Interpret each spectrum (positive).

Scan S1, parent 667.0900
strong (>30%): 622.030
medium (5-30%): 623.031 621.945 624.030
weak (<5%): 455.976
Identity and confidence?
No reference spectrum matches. No formula scored well. Mass differences fit C2H7N to 622.030. It comes off at 2.1 min.

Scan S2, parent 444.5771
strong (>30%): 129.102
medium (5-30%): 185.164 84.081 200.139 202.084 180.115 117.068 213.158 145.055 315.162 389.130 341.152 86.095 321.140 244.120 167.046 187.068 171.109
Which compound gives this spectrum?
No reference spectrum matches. No formula scored well. Fragments with one fitting formula: 86.095 C5H12N+, 84.081 C5H10N+. Possible markers: 84.081 (lysine or pipecolate immonium). It comes off at 2.8 min.

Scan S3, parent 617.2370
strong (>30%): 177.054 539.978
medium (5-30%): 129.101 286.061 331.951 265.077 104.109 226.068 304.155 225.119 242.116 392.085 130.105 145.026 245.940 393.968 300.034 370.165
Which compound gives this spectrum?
Best ion formula, uncertain: C30H37N2O12+. This scan alone may not settle the call. Estimated probability 0.61. It comes off at 3.6 min.
Assigned peaks: 370.165 = C21H24NO5+; 304.155 = C17H22NO4+; 300.034 = C11H10NO9+; 286.061 = C19H10O3+•; 242.116 = C15H16NO2+; 177.054 = C10H9O3+; 129.101 = C6H13N2O+
Candidates for C30H36N2O12 [M+H]+, with the chance of each: COc1cc(C=CC(=O)NCCCCNC(=O)C=Cc2ccc(OC3OC(C(=O)O)C(O)C(O)C3O)c(OC)c2)ccc1O (in silico) 0.11; something else 0.89

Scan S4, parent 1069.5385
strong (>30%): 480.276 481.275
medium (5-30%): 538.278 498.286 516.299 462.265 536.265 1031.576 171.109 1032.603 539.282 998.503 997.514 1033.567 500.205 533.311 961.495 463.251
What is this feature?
Best ion formula, uncertain: C52H90KN2O14S2+. This ion alone may not settle the call. Estimated probability 0.71. It comes off at 4.3 min.
Assigned peaks: 998.503 = C49H85KNO13S2+ loss of C3H5NO

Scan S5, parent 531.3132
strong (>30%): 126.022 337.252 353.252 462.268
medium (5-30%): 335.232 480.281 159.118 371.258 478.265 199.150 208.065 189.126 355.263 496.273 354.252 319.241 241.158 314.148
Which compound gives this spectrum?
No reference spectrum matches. No formula scored well. Mass differences fit H2O + NH3 to 496.273. It comes off at 4.4 min.

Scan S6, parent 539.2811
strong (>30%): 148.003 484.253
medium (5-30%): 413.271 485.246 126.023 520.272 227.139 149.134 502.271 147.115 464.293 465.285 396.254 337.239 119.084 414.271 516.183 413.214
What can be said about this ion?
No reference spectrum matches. No formula scored well. It comes off at 4.6 min.

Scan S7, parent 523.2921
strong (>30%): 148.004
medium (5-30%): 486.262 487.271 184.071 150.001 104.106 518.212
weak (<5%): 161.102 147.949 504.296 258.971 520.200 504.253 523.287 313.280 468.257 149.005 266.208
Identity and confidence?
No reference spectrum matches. No formula scored well. Mass differences fit 2 H2O to 487.271. Fragments with one fitting formula: 104.106 C5H14NO+. It comes off at 5.1 min.

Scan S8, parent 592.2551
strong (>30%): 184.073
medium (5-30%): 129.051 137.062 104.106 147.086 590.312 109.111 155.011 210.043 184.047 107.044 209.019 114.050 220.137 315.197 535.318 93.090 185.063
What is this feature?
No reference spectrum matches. No formula scored well. Fragments with one fitting formula: 104.106 C5H14NO+. It comes off at 5.3 min.

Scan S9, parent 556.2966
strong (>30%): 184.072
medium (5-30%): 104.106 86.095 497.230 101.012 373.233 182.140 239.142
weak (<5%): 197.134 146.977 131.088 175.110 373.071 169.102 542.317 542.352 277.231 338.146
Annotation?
Best ion formula, uncertain: C26H48NNaO8P+. This scan alone may not settle the call. Estimated probability 0.81. It comes off at 5.6 min.
Assigned peaks: 497.230 = C23H39NaO8P+ loss of C3H9N; 239.142 = C17H19O+; 175.110 = C10H16NaO+; 104.106 = C5H14NO+; 86.095 = C5H12N+

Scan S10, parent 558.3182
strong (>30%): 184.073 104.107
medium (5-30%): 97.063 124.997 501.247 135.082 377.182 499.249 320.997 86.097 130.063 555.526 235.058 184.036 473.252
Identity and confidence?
A weak lead: LPC 20:5;O, C28H48NO8P, [M+H]+. Estimated probability 0.64. It comes off at 6.0 min.
Assigned peaks: 184.036 = C4H11NO5P+; 104.107 = C5H14NO+; 86.097 = C5H12N+

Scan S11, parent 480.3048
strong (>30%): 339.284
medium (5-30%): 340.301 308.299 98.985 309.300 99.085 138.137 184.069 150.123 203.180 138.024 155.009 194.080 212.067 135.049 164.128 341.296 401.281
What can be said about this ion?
Best ion formula, uncertain: C23H47NO7P+. It comes off at 6.7 min.

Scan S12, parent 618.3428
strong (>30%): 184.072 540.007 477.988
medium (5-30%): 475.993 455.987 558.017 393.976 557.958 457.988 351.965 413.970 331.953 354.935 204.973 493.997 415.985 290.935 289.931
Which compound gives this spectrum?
Probably PC 22:4;O2, C30H52NO10P, as [M+H]+. Some main peaks are unassigned, so the spectrum may be mixed. It comes off at 6.9 min.

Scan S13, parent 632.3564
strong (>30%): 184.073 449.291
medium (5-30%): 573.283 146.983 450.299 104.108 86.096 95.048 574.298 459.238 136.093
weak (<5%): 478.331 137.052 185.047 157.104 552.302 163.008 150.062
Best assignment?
Best ion formula, uncertain: C31H55NO10P+. It comes off at 6.9 min.
Assigned peaks: 573.283 = C28H46O10P+ loss of C3H9N; 478.331 = C24H49NO6P+; 449.291 = C26H41O6+; 146.983 = C4H4O4P+; 95.048 = C6H7O+; 86.096 = C5H12N+

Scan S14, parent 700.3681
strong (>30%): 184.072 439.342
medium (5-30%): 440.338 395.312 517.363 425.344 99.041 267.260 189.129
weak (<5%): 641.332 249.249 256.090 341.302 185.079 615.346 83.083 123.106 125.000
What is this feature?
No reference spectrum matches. Tentative formulas, best first: C36H55NNaO11+ 0.11. It comes off at 7.6 min.

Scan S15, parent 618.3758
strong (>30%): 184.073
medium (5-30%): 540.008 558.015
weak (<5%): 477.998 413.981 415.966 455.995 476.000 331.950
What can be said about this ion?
Best ion formula, uncertain: C31H57NO9P+. Estimated probability 0.76. It comes off at 7.8 min.

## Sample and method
Organism: Mus musculus
Mass spectrometer: maXis
Study design: Blood samples from antibiotic-treated mice were profiled by mass spectrometry.
Method: maXis qTOF
Material: blood
Study: Antibiotic Mice blood 2.11.19
